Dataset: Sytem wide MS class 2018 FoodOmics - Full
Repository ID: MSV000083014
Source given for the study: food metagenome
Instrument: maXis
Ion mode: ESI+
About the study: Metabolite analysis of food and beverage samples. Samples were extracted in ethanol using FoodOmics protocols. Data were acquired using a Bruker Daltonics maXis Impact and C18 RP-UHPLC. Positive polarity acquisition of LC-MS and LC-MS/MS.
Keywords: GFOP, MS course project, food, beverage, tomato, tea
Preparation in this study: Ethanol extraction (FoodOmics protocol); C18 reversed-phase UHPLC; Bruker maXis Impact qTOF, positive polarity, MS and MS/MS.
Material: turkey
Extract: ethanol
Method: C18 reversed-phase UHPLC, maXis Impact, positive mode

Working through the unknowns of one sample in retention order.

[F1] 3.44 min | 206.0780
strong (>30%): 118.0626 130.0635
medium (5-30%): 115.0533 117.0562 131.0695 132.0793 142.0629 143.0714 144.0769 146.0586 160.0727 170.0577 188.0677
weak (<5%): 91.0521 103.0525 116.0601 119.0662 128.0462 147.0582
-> Precursor loses 2 H2O to 170.0577, CH2O2 + H2O to 142.0629.

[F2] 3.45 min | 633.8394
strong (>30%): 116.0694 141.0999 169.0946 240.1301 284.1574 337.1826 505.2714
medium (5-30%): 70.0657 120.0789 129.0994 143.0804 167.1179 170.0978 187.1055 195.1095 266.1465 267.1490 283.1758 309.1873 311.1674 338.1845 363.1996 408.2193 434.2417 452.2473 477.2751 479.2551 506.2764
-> Fragments with one fitting formula: 70.0657 C4H8N+.

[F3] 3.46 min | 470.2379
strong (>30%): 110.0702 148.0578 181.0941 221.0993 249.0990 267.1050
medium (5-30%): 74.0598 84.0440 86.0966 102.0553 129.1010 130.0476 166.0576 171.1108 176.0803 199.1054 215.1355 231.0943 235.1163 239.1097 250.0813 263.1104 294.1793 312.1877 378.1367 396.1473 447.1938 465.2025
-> Fragments with one fitting formula: 102.0553 C4H8NO2+, 86.0966 C5H12N+, 84.0440 C4H6NO+, 74.0598 C3H8NO+. Commonly read as 86.0966 (leucine or isoleucine immonium), though other structures fit.

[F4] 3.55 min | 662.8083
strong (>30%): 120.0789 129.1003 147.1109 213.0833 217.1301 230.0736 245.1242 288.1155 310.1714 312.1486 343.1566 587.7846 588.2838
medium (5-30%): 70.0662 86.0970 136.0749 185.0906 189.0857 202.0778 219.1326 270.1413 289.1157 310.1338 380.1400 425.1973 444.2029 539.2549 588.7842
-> Fragments with one fitting formula: 86.0970 C5H12N+.

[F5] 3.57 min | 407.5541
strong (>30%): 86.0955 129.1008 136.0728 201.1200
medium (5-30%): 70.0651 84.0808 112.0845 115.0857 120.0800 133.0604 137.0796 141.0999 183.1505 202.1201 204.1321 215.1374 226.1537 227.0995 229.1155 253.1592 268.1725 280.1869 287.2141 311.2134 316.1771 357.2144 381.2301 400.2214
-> Fragments with one fitting formula: 120.0800 C8H10N+, 115.0857 C5H11N2O+, 86.0955 C5H12N+, 84.0808 C5H10N+, 70.0651 C4H8N+. Commonly read as 86.0955 (leucine or isoleucine immonium), 70.0651 (proline immonium), though other structures fit.

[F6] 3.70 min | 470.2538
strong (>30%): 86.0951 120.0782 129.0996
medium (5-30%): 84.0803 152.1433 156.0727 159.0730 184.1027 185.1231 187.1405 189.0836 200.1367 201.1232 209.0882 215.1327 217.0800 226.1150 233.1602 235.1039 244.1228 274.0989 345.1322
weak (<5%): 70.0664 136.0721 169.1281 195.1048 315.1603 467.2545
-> Fragments with one fitting formula: 152.1433 C10H18N+, 84.0803 C5H10N+. Commonly read as 84.0803 (lysine or pipecolate immonium), though other structures fit.

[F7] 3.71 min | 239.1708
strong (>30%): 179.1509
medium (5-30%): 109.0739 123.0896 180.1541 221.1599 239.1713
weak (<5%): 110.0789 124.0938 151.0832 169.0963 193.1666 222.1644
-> Precursor loses H2O to 221.1599. Candidate ion formulas, none certain: C8H23N4O4+, score 0.16.

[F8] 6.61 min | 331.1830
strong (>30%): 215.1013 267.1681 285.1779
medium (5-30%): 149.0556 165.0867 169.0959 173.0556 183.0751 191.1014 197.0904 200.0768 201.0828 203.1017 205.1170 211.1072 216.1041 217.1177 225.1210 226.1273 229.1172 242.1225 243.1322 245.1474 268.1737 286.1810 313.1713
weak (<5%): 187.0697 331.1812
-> Precursor loses CH2O2 to 285.1779, CH2O2 + H2O to 267.1681.

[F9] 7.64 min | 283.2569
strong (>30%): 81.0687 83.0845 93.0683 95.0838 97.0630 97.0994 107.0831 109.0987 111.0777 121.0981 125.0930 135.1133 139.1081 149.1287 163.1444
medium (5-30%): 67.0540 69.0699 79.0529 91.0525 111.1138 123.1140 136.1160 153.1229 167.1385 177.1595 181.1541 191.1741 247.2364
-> Precursor loses 2 H2O to 247.2364. Fragments with one fitting formula: 83.0845 C6H11+, 69.0699 C5H9+, 67.0540 C5H7+.

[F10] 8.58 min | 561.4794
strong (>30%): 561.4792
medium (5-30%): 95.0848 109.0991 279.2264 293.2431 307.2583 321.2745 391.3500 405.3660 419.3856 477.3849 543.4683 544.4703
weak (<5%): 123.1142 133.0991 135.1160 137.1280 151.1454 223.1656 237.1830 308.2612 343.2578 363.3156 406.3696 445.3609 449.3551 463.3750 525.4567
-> Precursor loses H2O to 543.4683, 2 H2O to 525.4567. Fragments with one fitting formula: 135.1160 C10H15+, 95.0848 C7H11+.

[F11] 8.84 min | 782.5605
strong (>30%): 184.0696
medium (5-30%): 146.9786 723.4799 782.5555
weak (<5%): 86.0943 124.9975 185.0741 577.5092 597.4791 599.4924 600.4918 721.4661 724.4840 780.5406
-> Best ion formula, uncertain: C42H82NNaO8P+.

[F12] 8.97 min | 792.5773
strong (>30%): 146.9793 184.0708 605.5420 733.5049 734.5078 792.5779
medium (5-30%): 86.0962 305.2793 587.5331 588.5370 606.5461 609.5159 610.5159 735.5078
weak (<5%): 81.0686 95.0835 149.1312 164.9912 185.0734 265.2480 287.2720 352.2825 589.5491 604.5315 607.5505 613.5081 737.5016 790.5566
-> Precursor loses C3H9N to 733.5049. Fragments with one fitting formula: 86.0962 C5H12N+.

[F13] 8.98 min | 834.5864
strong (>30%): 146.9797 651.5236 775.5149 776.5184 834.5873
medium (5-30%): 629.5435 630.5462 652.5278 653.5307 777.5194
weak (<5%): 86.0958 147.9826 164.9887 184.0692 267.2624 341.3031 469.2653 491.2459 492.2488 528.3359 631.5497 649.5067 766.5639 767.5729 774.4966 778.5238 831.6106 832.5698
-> Precursor loses C3H9N to 775.5149. Fragments with one fitting formula: 86.0958 C5H12N+.

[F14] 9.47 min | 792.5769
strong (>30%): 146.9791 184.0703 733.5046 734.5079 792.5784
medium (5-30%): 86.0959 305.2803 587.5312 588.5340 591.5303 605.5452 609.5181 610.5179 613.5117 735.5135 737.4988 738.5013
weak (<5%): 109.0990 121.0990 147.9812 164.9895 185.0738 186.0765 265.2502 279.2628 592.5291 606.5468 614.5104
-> Precursor loses C3H9N to 733.5046. Fragments with one fitting formula: 86.0959 C5H12N+.

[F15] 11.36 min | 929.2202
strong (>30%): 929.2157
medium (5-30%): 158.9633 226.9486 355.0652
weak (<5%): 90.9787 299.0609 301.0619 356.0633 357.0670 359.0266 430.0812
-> Likely siloxane background ion. This scan alone may not settle the call.
